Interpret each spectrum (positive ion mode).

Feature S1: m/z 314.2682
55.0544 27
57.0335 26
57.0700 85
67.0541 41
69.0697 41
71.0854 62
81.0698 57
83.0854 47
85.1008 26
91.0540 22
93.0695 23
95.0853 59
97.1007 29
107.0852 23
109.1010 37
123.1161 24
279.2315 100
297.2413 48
Neutral losses: NH3 to 297.2413, H2O + NH3 to 279.2315. Ranked ion formulas (unconfirmed): C18H36NO3+, score 0.93. Assuming C18H36NO3+: peaks explained: 297.2413 C18H33O3+, 279.2315 C18H31O2+, 109.1010 C8H13+, 107.0852 C8H11+, 97.1007 C7H13+, 95.0853 C7H11+, 93.0695 C7H9+, 91.0540 C7H7+, 85.1008 C6H13+, 83.0854 C6H11+, 81.0698 C6H9+, 71.0854 C5H11+, 69.0697 C5H9+, 67.0541 C5H7+, 57.0700 C4H9+, 57.0335 C3H5O+, 55.0544 C4H7+. The spectrum may be mixed. Retention time: 7 s. Collision energy 32.

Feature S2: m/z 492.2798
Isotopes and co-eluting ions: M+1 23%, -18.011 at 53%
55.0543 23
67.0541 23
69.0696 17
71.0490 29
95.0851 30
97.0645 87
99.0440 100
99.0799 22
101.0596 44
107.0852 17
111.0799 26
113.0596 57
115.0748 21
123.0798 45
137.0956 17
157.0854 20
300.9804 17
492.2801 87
Best ion formula, uncertain: C23H42NO10+. A better scan would help confirm this. Retention time: 58 s. Collision energy 32.
Peak formulas, by exact mass: 492.2801 = C23H42NO10+ precursor; 157.0854 = C8H13O3+; 137.0956 = C9H13O+; 115.0748 = C6H11O2+; 113.0596 = C6H9O2+; 111.0799 = C7H11O+; 107.0852 = C8H11+; 101.0596 = C5H9O2+; 99.0799 = C6H11O+; 99.0440 = C5H7O2+; 97.0645 = C6H9O+; 95.0851 = C7H11+; 71.0490 = C4H7O+; 69.0696 = C5H9+; 67.0541 = C5H7+; 55.0543 = C4H7+

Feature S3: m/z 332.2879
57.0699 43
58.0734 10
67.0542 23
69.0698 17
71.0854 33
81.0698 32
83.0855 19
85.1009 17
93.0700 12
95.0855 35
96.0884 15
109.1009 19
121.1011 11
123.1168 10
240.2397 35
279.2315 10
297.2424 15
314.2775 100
Best ion formula, uncertain: C19H39O4+. What was isolated is the M+1 isotope of that ion. The spectrum may be mixed. Retention time: 25 s. Collision energy 32.

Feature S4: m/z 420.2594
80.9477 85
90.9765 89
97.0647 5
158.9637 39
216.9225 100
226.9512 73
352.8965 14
Best ion formula, uncertain: C20H38NO8+. A better scan would help confirm this. Much of the strong signal is not assigned to this ion. The spectrum may be mixed. Retention time: 76 s. Collision energy 32.

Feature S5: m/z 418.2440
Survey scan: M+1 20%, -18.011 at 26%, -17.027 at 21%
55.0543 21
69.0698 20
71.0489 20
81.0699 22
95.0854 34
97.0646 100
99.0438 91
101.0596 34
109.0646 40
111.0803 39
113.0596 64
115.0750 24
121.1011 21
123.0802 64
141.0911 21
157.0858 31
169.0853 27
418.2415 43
Best ion formula, uncertain: C20H36NO8+. Retention time: 68 s. Collision energy 32.
Peak formulas, by exact mass: 418.2415 = C20H36NO8+ precursor; 169.0853 = C9H13O3+; 157.0858 = C8H13O3+; 141.0911 = C8H13O2+; 115.0750 = C6H11O2+; 113.0596 = C6H9O2+; 111.0803 = C7H11O+; 109.0646 = C7H9O+; 101.0596 = C5H9O2+; 99.0438 = C5H7O2+; 97.0646 = C6H9O+; 95.0854 = C7H11+; 81.0699 = C6H9+; 71.0489 = C4H7O+; 69.0698 = C5H9+; 55.0543 = C4H7+

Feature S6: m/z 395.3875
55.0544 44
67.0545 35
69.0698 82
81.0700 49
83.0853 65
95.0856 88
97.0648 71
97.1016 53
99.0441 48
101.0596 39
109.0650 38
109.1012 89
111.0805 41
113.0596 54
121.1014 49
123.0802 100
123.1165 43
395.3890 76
Best ion formula, uncertain: C26H51O2+. The spectrum may be mixed. Retention time: 35 s. Collision energy 32.
Peak formulas, by exact mass: 395.3890 = C26H51O2+ precursor; 113.0596 = C6H9O2+; 111.0805 = C7H11O+; 109.1012 = C8H13+; 109.0650 = C7H9O+; 101.0596 = C5H9O2+; 99.0441 = C5H7O2+; 97.1016 = C7H13+; 97.0648 = C6H9O+; 95.0856 = C7H11+; 83.0853 = C6H11+; 81.0700 = C6H9+; 69.0698 = C5H9+; 67.0545 = C5H7+; 55.0544 = C4H7+

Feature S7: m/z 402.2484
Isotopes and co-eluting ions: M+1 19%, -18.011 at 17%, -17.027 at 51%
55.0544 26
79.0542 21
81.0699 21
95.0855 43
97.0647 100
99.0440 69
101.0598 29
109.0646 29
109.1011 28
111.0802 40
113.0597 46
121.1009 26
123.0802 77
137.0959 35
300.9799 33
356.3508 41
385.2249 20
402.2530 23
Best ion formula, uncertain: C20H36NO7+. Retention time: 56 s. Collision energy 32.
Peak formulas, by exact mass: 137.0959 = C9H13O+; 113.0597 = C6H9O2+; 111.0802 = C7H11O+; 109.1011 = C8H13+; 109.0646 = C7H9O+; 101.0598 = C5H9O2+; 99.0440 = C5H7O2+; 97.0647 = C6H9O+; 95.0855 = C7H11+; 81.0699 = C6H9+; 79.0542 = C6H7+; 55.0544 = C4H7+

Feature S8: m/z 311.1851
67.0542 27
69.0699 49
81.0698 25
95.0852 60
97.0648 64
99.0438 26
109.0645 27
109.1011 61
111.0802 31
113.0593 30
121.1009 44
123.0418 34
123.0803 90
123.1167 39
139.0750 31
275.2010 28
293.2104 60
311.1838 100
Best ion formula, uncertain: C15H28NaO5+. The spectrum may be mixed. Retention time: 51 s. Collision energy 32.
Peak formulas, by exact mass: 311.1838 = C15H28NaO5+ precursor; 139.0750 = C8H11O2+; 123.0418 = C5H8NaO2+; 113.0593 = C6H9O2+; 111.0802 = C7H11O+; 109.1011 = C8H13+; 109.0645 = C7H9O+; 99.0438 = C5H7O2+; 97.0648 = C6H9O+; 95.0852 = C7H11+; 81.0698 = C6H9+; 69.0699 = C5H9+; 67.0542 = C5H7+

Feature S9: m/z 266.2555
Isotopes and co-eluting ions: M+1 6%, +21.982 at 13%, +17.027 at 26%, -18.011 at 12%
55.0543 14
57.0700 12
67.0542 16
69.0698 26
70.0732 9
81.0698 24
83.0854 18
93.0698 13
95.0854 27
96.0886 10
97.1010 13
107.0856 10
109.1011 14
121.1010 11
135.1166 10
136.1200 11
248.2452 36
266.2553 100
Neutral losses: H2O to 248.2452. Small ions: 57.0700 C4H9+, 55.0543 C4H7+. Retention time: 24 s. Collision energy 32.

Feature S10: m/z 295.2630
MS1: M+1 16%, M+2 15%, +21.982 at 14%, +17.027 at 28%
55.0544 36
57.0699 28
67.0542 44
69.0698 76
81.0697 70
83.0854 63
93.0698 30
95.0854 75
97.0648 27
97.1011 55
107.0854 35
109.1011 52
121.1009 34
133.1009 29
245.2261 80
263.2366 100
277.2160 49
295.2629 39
Tentatively the lipid FA 18:1;O methyl ester (C19H36O3, [M+H-H2O]+). Retention time: 30 s. Collision energy 32.
Peak formulas, by exact mass: 295.2629 = C19H35O2+ precursor; 263.2366 = C18H31O+ loss of CH4O; 245.2261 = C18H29+ loss of CH6O2; 133.1009 = C10H13+; 109.1011 = C8H13+; 107.0854 = C8H11+; 97.1011 = C7H13+; 97.0648 = C6H9O+; 95.0854 = C7H11+; 93.0698 = C7H9+; 83.0854 = C6H11+; 81.0697 = C6H9+; 69.0698 = C5H9+; 67.0542 = C5H7+; 57.0699 = C4H9+; 55.0544 = C4H7+

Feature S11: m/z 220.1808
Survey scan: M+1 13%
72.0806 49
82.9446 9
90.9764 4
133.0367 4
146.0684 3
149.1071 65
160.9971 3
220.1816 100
Likely formula C13H21N3 ([M+H]+, ion C13H22N3+). Retention time: 78 s. Collision energy 32.
Peak formulas, by exact mass: 220.1816 = C13H22N3+ precursor; 149.1071 = C9H13N2+ loss of C4H9N; 72.0806 = C4H10N+

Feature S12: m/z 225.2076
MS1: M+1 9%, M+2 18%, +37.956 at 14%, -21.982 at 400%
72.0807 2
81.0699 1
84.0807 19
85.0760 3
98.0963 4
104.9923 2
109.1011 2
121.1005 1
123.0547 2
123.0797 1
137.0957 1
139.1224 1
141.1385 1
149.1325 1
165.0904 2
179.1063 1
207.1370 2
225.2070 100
Best ion formula, uncertain: C12H25N4+. Retention time: 76 s. Collision energy 32.
Peak formulas, by exact mass: 225.2070 = C12H25N4+ precursor; 141.1385 = C8H17N2+ loss of C4H8N2; 139.1224 = C8H15N2+ loss of C4H10N2; 109.1011 = C8H13+; 98.0963 = C6H12N+; 85.0760 = C4H9N2+; 84.0807 = C5H10N+; 81.0699 = C6H9+; 72.0807 = C4H10N+
Possible structures for C12H24N4 [M+H]+ (probability): 16% 1,4,8,11-tetrazatricyclo[9.3.1.14,8]hexadecane, C1CN2CCN3CCCN(CCN(C1)C2)C3; 7% 2,3-dimethyl-1,4,8,11-tetrazacyclotetradeca-1,3-diene, CC1=NCCCNCCNCCCN=C1C; 4% 5,7-dimethyl-1,4,8,11-tetrazacyclotetradeca-4,7-diene, CC1=NCCNCCCNCCN=C(C)C1; 4% 5,12-dimethyl-1,4,8,11-tetrazacyclotetradeca-4,11-diene, CC1=NCCNCCC(C)=NCCNCC1; 3% CC1CC2NC(C)CC3NC(C)CC(N1)N32; 66% not listed

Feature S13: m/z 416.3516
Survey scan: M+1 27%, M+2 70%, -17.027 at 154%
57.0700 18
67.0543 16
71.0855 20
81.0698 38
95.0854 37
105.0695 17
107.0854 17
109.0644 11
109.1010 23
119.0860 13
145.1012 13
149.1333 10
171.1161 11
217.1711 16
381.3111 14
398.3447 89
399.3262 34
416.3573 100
Small ions: 171.1161 C13H15+, 149.1333 C11H17+, 145.1012 C11H13+, 119.0860 C9H11+, 109.1010 C8H13+, 107.0854 C8H11+, 105.0695 C8H9+, 95.0854 C7H11+, 81.0698 C6H9+, 71.0855 C5H11+, 67.0543 C5H7+, 57.0700 C4H9+. Retention time: 33 s. Collision energy 32.

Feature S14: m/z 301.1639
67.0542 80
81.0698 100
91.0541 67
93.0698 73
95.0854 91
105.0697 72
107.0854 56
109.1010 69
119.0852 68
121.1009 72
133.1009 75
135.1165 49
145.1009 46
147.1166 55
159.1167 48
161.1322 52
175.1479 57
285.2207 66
Ranked ion formulas (unconfirmed): C15H25O6+, score 0.68. Top candidate: [M+H]+ of C15H24O6. Assuming C15H25O6+: fragments: 175.1479 C13H19+, 161.1322 C12H17+, 159.1167 C12H15+, 147.1166 C11H15+, 145.1009 C11H13+, 135.1165 C10H15+, 133.1009 C10H13+, 119.0852 C9H11+, 109.1010 C8H13+, 107.0854 C8H11+, 105.0697 C8H9+, 95.0854 C7H11+, 93.0698 C7H9+, 91.0541 C7H7+, 81.0698 C6H9+, 67.0542 C5H7+. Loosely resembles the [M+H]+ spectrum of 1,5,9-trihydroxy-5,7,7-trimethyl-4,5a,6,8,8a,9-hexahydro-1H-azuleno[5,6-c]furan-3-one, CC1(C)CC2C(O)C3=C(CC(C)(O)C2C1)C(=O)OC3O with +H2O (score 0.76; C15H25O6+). The spectrum may be mixed. Retention time: 14 s. Collision energy 32.

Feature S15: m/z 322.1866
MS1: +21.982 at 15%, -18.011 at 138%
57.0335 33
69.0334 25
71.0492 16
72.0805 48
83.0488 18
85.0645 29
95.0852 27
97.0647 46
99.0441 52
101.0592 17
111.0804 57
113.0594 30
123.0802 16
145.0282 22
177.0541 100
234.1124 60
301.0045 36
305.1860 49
The ion is C14H28NO7+. A better scan would help confirm this. Retention time: 73 s. Collision energy 32.
Peak formulas, by exact mass: 234.1124 = C13H16NO3+ loss of CH12O4; 177.0541 = C10H9O3+; 145.0282 = C9H5O2+; 113.0594 = C6H9O2+; 111.0804 = C7H11O+; 101.0592 = C5H9O2+; 99.0441 = C5H7O2+; 97.0647 = C6H9O+; 95.0852 = C7H11+; 85.0645 = C5H9O+; 83.0488 = C5H7O+; 71.0492 = C4H7O+; 69.0334 = C4H5O+; 57.0335 = C3H5O+

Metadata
Species: Mus musculus
Mass spectrometer: Thermo Q Exactive HF hybrid Orbitrap
Sample: medium: standard chow diet; material: liver
Data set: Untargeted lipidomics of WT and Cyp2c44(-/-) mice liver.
